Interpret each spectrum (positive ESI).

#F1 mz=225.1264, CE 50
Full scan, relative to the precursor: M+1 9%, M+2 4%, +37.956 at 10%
58.0652 <100%>[C3H8N+] 73.9493 <23%> 168.0690 <41%>[C5H14NO3S+] 225.1272 <51%>[precursor]
-> Ion C8H21N2O3S+, likely [M+H]+ of C8H20N2O3S; structure open. RT 650 s.

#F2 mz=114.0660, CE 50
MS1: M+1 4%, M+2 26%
43.0177 <5%>[C2H3O+] 44.0494 <100%>[C2H6N+] 58.0652 <4%> 72.0807 <22%> 86.0599 <4%> 86.0714 <9%>[C3H8N3+] 87.0256 <4%> 97.0839 <3%> 114.0660 <98%>[precursor]
-> Likely Creatinine, CN1CC(=O)NC1=N (C4H7N3O, [M+H]+). Likely class: Carboxylic acids and derivatives. RT 651 s.
Ranked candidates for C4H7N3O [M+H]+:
Creatinine, CN1CC(=O)NC1=N, p=0.87
not listed, p=0.13

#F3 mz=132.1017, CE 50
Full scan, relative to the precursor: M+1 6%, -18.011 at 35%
44.0494 <13%>[C2H6N+] 69.0700 <10%>[C5H9+] 86.0963 <100%>[C5H12N+] 88.0753 <3%> 90.0552 <5%>[C3H8NO2+] 132.1026 <5%>[precursor]
-> Likely Leucine, CC(C)CC(N)C(=O)O or a close isomer (C6H13NO2, [M+H]+). Likely class: Carboxylic acids and derivatives. RT 651 s.
Ranked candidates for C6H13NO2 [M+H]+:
Leucine, CC(C)CC(N)C(=O)O, p=0.82
not listed, p=0.18

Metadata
Organism: Homo sapiens (uninfected)
MS platform: Thermo Orbitrap Exploris 240
Time: 12 h
Material: red blood cells
Dose: 41 µM
Health: uninfected
Run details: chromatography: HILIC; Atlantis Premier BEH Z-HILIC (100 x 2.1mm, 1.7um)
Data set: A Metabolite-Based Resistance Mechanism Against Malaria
